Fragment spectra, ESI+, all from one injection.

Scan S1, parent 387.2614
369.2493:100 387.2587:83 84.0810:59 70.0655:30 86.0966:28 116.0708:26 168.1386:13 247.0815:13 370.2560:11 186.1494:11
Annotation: Ion C18H35N4O5+, likely [M+H]+ of C18H34N4O5; structure open. Estimated probability 0.71. tR 2.9 min.
Peak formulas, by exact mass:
- 387.2587 = precursor
- 370.2560 = C18H34N4O4+•
- 369.2493 = C18H33N4O4+
- 186.1494 = C10H20NO2+
- 168.1386 = C10H18NO+
- 116.0708 = C5H10NO2+
- 86.0966 = C5H12N+
- 84.0810 = C5H10N+
- 70.0655 = C4H8N+

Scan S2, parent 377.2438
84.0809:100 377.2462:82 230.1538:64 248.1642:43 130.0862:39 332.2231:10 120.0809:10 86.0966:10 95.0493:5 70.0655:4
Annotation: Mass differences fit CH3NO to 332.2231. Small ions: 130.0862 C6H12NO2+, 120.0809 C8H10N+, 86.0966 C5H12N+, 84.0809 C5H10N+. Often a marker: 84.0809 (lysine or pipecolate immonium); isomers are possible. Candidate ion formulas, none certain: C21H33N2O4+, score 0.44. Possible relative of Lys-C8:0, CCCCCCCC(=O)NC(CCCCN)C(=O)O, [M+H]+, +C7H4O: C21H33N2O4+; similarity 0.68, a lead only. tR 2.9 min.

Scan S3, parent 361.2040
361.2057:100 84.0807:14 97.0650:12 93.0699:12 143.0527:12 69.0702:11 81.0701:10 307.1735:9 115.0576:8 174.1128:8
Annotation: Mass differences fit 3 H2O to 307.1735. Small ions: 97.0650 C6H9O+, 93.0699 C7H9+, 84.0807 C5H10N+, 81.0701 C6H9+, 69.0702 C5H9+. Often a marker: 84.0807 (lysine or pipecolate immonium); isomers are possible. tR 2.9 min.

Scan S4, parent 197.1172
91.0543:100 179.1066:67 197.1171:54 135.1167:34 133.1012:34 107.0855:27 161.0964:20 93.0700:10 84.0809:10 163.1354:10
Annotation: Mass differences fit H2O to 179.1066, 2 H2O to 161.0964, CH2O2 + H2O to 133.1012. Small ions: 135.1167 C10H15+, 133.1012 C10H13+, 107.0855 C8H11+, 93.0700 C7H9+, 91.0543 C7H7+. Often a marker: 91.0543 (benzyl or tropylium); isomers are possible. tR 2.9 min.

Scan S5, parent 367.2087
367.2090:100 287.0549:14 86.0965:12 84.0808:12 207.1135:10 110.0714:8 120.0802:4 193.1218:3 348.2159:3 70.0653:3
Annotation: Small ions: 120.0802 C8H10N+, 110.0714 C5H8N3+, 86.0965 C5H12N+, 84.0808 C5H10N+, 70.0653 C4H8N+. Often a marker: 120.0802 (phenylalanine immonium), 110.0714 (histidine immonium), 86.0965 (leucine or isoleucine immonium); isomers are possible. tR 3.0 min.

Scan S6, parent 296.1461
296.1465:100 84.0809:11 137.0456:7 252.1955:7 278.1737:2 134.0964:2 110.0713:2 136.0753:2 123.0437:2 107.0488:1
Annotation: Best ion formula, uncertain: C19H22NS+. This scan alone may not settle the call. tR 3.0 min.

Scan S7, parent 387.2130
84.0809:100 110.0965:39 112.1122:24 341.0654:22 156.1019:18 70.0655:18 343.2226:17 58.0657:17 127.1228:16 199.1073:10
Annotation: Mass differences fit CO2 to 343.2226. Small ions: 156.1019 C8H14NO2+, 127.1228 C7H15N2+, 112.1122 C7H14N+, 110.0965 C7H12N+, 84.0809 C5H10N+, 70.0655 C4H8N+, 58.0657 C3H8N+. Often a marker: 84.0809 (lysine or pipecolate immonium), 70.0655 (proline immonium); isomers are possible. Candidate ion formulas, none certain: C18H31N2O7+, score 0.13. tR 3.0 min.

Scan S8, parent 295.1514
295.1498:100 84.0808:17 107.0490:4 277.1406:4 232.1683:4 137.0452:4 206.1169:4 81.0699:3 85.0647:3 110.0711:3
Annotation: Mass differences fit H2O to 277.1406. Small ions: 110.0711 C5H8N3+, 85.0647 C5H9O+, 84.0808 C5H10N+, 81.0699 C6H9+. Often a marker: 110.0711 (histidine immonium), 84.0808 (lysine or pipecolate immonium); isomers are possible. tR 3.0 min.

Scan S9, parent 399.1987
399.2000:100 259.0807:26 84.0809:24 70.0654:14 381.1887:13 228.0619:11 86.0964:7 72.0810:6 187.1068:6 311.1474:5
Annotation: Mass differences fit H2O to 381.1887. Small ions: 86.0964 C5H12N+, 84.0809 C5H10N+, 72.0810 C4H10N+, 70.0654 C4H8N+. Often a marker: 86.0964 (leucine or isoleucine immonium), 84.0809 (lysine or pipecolate immonium), 70.0654 (proline immonium); isomers are possible. tR 3.0 min.

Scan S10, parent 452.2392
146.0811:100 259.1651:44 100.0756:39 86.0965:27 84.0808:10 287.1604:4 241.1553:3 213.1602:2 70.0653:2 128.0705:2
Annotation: Ion C22H34N3O7+, likely [M+H]+ of C22H33N3O7; structure open. Estimated probability 0.90. tR 3.0 min.
Peak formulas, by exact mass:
- 287.1604 = C13H23N2O5+
- 259.1651 = C12H23N2O4+
- 146.0811 = C6H12NO3+
- 100.0756 = C5H10NO+
- 86.0965 = C5H12N+
- 84.0808 = C5H10N+

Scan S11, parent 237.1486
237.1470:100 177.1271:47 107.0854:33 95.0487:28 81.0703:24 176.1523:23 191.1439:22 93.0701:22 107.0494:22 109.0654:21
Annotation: Mass differences fit CH2O2 to 191.1439, C2H4O2 to 177.1271. Small ions: 109.0654 C7H9O+, 107.0854 C8H11+, 107.0494 C7H7O+, 93.0701 C7H9+, 81.0703 C6H9+. tR 3.0 min.

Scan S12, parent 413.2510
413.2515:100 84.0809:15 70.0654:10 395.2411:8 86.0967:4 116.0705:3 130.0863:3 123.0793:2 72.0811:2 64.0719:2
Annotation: Mass differences fit H2O to 395.2411. Small ions: 130.0863 C6H12NO2+, 116.0705 C5H10NO2+, 86.0967 C5H12N+, 84.0809 C5H10N+, 72.0811 C4H10N+, 70.0654 C4H8N+. Often a marker: 86.0967 (leucine or isoleucine immonium), 84.0809 (lysine or pipecolate immonium), 70.0654 (proline immonium); isomers are possible. tR 3.0 min.

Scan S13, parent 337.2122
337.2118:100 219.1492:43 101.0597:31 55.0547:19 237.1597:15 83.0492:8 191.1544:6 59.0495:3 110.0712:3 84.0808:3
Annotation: Best ion formula, uncertain: C18H29N2O4+. This scan alone may not settle the call. Estimated probability 0.72. tR 3.0 min.
Peak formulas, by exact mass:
- 337.2118 = precursor
- 237.1597 = C13H21N2O2+
- 219.1492 = C13H19N2O+
- 191.1544 = C12H19N2+
- 101.0597 = C5H9O2+
- 84.0808 = C5H10N+
- 83.0492 = C5H7O+
- 59.0495 = C3H7O+
- 55.0547 = C4H7+

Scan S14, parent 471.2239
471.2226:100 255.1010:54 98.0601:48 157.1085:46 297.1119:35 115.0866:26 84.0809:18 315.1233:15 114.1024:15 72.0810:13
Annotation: Small ions: 157.1085 C6H13N4O+, 115.0866 C5H11N2O+, 114.1024 C5H12N3+, 98.0601 C5H8NO+, 84.0809 C5H10N+, 72.0810 C4H10N+. Often a marker: 84.0809 (lysine or pipecolate immonium); isomers are possible. Candidate ion formulas, none certain: C24H31N4O6+, score 0.08. tR 3.0 min.

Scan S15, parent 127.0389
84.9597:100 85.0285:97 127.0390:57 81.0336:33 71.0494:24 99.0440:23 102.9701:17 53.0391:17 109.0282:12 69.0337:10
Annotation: Composition C6H7O3+; not identified further. Estimated probability 1.00. tR 3.0 min.
Peak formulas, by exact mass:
- 127.0390 = precursor
- 109.0282 = C6H5O2+
- 99.0440 = C5H7O2+
- 85.0285 = C4H5O2+
- 81.0336 = C5H5O+
- 71.0494 = C4H7O+
- 69.0337 = C4H5O+
- 53.0391 = C4H5+

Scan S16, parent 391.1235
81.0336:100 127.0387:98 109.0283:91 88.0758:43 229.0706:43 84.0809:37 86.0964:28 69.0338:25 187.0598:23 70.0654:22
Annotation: Mass differences fit C6H10O5 to 229.0706. Small ions: 109.0283 C6H5O2+, 88.0758 C4H10NO+, 86.0964 C5H12N+, 84.0809 C5H10N+, 81.0336 C5H5O+, 70.0654 C4H8N+, 69.0338 C4H5O+. Often a marker: 86.0964 (leucine or isoleucine immonium), 84.0809 (lysine or pipecolate immonium), 70.0654 (proline immonium); isomers are possible. tR 3.0 min.

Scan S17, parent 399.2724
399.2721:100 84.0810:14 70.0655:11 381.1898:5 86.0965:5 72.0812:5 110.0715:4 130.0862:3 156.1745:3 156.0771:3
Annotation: Small ions: 156.1745 C10H22N+, 130.0862 C6H12NO2+, 86.0965 C5H12N+, 84.0810 C5H10N+, 72.0812 C4H10N+, 70.0655 C4H8N+. Often a marker: 86.0965 (leucine or isoleucine immonium), 84.0810 (lysine or pipecolate immonium), 70.0655 (proline immonium); isomers are possible. tR 3.0 min.

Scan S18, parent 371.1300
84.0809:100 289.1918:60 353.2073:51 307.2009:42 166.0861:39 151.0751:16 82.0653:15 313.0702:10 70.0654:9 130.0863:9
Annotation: Small ions: 130.0863 C6H12NO2+, 84.0809 C5H10N+, 82.0653 C5H8N+, 70.0654 C4H8N+. Often a marker: 84.0809 (lysine or pipecolate immonium); isomers are possible. tR 3.1 min.

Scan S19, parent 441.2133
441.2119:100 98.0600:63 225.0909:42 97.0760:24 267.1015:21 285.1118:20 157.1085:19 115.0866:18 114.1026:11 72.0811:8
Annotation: Ion C23H29N4O5+, likely [M+H]+ of C23H28N4O5; structure open. Estimated probability 0.77. tR 3.1 min.
Peak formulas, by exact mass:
- 441.2119 = precursor
- 285.1118 = C17H17O4+
- 267.1015 = C17H15O3+
- 225.0909 = C15H13O2+
- 157.1085 = C6H13N4O+
- 115.0866 = C5H11N2O+
- 114.1026 = C5H12N3+
- 98.0600 = C5H8NO+
- 97.0760 = C5H9N2+
- 72.0811 = C4H10N+
Structure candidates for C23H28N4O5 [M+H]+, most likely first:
- N=C(N)NCCCCNC(=O)C1c2cc(CCC(=O)O)ccc2OC1c1ccc(O)cc1 (in silico), p=0.13
- N=C(N)NCCCCNC(=O)C1C(c2ccc(O)cc2)C(C(=O)O)C1c1ccc(O)cc1 (in silico), p=0.03
- something else, p=0.84

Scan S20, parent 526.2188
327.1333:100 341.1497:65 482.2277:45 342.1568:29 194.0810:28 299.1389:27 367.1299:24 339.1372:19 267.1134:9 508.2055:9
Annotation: Best ion formula, uncertain: C25H34NO11+. The selected precursor is its M+2 isotope peak. tR 3.1 min.

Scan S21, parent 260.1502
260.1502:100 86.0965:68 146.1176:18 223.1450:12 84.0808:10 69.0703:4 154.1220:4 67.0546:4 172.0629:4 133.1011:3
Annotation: Best ion formula, uncertain: C12H22NO5+. The call may need more than this one scan. Estimated probability 0.64. tR 3.1 min.
Peak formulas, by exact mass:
- 260.1502 = precursor
- 154.1220 = C9H16NO+
- 146.1176 = C7H16NO2+
- 133.1011 = C10H13+
- 86.0965 = C5H12N+
- 84.0808 = C5H10N+
- 69.0703 = C5H9+
- 67.0546 = C5H7+

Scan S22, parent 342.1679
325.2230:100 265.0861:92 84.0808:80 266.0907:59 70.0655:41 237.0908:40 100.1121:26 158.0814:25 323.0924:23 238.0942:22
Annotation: Best ion formula, uncertain: C18H25NNaO4+. This scan alone may not settle the call. Estimated probability 0.75. tR 3.1 min.
Peak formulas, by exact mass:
- 237.0908 = C16H13O2+
- 158.0814 = C7H12NO3+
- 100.1121 = C6H14N+
- 84.0808 = C5H10N+
- 70.0655 = C4H8N+

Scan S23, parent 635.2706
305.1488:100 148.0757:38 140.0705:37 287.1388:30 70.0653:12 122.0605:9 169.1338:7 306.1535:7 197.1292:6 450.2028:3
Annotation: Small ions: 169.1338 C9H17N2O+, 140.0705 C7H10NO2+, 122.0605 C7H8NO+, 70.0653 C4H8N+. tR 3.1 min.

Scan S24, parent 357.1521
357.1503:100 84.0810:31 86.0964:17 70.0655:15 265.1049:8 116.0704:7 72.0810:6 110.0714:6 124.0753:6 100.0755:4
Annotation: Small ions: 116.0704 C5H10NO2+, 110.0714 C5H8N3+, 86.0964 C5H12N+, 84.0810 C5H10N+, 72.0810 C4H10N+, 70.0655 C4H8N+. Often a marker: 110.0714 (histidine immonium), 86.0964 (leucine or isoleucine immonium), 84.0810 (lysine or pipecolate immonium); isomers are possible. tR 3.1 min.

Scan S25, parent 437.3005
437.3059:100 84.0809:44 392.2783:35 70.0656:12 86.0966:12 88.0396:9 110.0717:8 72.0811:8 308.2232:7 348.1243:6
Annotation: Mass differences fit CH3NO to 392.2783. Candidate ion formulas, none certain: C24H41N2O5+, score 0.86. Top candidate: [M+H]+ of C24H40N2O5. Under C24H41N2O5+: peaks explained: 392.2783 C23H38NO4+, 308.2232 C18H30NO3+, 88.0396 C3H6NO2+, 86.0966 C5H12N+, 84.0809 C5H10N+, 72.0811 C4H10N+, 70.0656 C4H8N+. tR 3.1 min.

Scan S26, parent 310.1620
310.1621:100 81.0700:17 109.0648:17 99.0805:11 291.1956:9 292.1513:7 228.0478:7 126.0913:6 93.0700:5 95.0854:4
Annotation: Ion C14H25NNaO5+, likely [M+Na]+ of C14H25NO5; structure open. This ion alone may not settle the call. Estimated probability 0.88. tR 3.1 min.
Peak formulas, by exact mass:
- 310.1621 = precursor
- 292.1513 = C14H23NNaO4+
- 126.0913 = C7H12NO+
- 109.0648 = C7H9O+
- 99.0805 = C6H11O+
- 95.0854 = C7H11+
- 93.0700 = C7H9+
- 81.0700 = C6H9+

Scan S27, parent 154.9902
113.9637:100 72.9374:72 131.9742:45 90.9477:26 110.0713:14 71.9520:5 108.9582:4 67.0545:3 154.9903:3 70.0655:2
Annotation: Reads as inorganic or metal-containing ion. Estimated probability 0.80. tR 3.1 min.

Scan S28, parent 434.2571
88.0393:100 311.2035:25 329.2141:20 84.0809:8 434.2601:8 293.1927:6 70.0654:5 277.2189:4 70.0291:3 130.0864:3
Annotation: Candidate ion formulas, none certain: C21H40NO6S+, score 0.78. Top candidate: [M+H]+ of C21H39NO6S. Under C21H40NO6S+: assigned ions: 329.2141 C18H33O3S+, 311.2035 C18H31O2S+, 293.1927 C18H29OS+, 277.2189 C15H33O2S+, 88.0393 C3H6NO2+, 84.0809 C5H10N+, 70.0654 C4H8N+. tR 3.1 min.

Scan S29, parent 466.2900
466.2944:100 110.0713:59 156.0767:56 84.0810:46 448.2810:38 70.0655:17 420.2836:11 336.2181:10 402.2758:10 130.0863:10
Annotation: Mass differences fit H2O to 448.2810, CH2O2 to 420.2836, CH2O2 + H2O to 402.2758. Candidate ion formulas, none certain: C24H40N3O6+, score 0.90. Top candidate: [M+H]+ of C24H39N3O6. Under C24H40N3O6+: assigned ions: 448.2810 C24H38N3O5+, 402.2758 C23H36N3O3+, 336.2181 C19H30NO4+, 156.0767 C6H10N3O2+, 130.0863 C6H12NO2+, 110.0713 C5H8N3+, 84.0810 C5H10N+, 70.0655 C4H8N+. tR 3.1 min.

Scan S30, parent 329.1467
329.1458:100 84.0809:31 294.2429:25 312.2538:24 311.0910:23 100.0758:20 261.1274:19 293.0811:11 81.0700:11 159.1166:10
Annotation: Best ion formula, uncertain: C16H22N2NaO4+. This ion alone may not settle the call. Estimated probability 0.70. tR 3.1 min.
Peak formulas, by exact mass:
- 329.1458 = precursor
- 159.1166 = C12H15+
- 100.0758 = C5H10NO+
- 84.0809 = C5H10N+
- 81.0700 = C6H9+

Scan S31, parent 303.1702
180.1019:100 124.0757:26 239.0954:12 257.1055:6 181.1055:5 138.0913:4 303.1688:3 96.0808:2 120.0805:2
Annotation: Best ion formula, uncertain: C17H23N2O3+. Estimated probability 0.53. tR 3.1 min.
Peak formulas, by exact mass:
- 303.1688 = precursor
- 180.1019 = C10H14NO2+
- 124.0757 = C7H10NO+

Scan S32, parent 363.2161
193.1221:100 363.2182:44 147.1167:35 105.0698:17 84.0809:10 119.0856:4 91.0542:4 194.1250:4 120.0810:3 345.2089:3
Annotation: Ion C21H31O5+, likely [M+H]+ of C21H30O5; structure open. Estimated probability 0.72. tR 3.1 min.
Peak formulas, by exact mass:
- 363.2182 = precursor
- 193.1221 = C12H17O2+
- 147.1167 = C11H15+
- 119.0856 = C9H11+
- 105.0698 = C8H9+

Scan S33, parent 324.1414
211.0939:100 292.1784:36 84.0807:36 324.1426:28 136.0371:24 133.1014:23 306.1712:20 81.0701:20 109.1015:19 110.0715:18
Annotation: Best ion formula, uncertain: C14H23NNaO6+. Estimated probability 0.59. tR 3.1 min.
Peak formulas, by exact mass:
- 324.1426 = precursor
- 211.0939 = C9H16NaO4+
- 136.0371 = C5H7NNaO2+
- 133.1014 = C10H13+
- 109.1015 = C8H13+
- 84.0807 = C5H10N+
- 81.0701 = C6H9+

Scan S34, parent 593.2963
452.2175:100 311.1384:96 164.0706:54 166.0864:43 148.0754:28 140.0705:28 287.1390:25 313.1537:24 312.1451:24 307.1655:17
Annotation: Ion C32H41N4O7+, likely [M+H]+ of C32H40N4O7; structure open. Estimated probability 0.88. tR 3.1 min.
Peak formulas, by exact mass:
- 452.2175 = C25H30N3O5+
- 313.1537 = C18H21N2O3+
- 312.1451 = C15H22NO6+
- 311.1384 = C18H19N2O3+
- 307.1655 = C16H23N2O4+
- 287.1390 = C16H19N2O3+
- 166.0864 = C9H12NO2+
- 164.0706 = C9H10NO2+
- 148.0754 = C9H10NO+
- 140.0705 = C7H10NO2+

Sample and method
Sample origin: Mus musculus
Acquired on: Q Exactive
Run details: method: C18 reverse phase, positive mode, Q Exactive; material: stool; latitude and longitude as deposited: 42.06 N, 87.67 W; sleep: sleep deprivation; strain: C57BL/6N; treatment: MV; extract: methanol-water (1:1); time: pre sleep deprivation
Project: ONR Primary - Stool
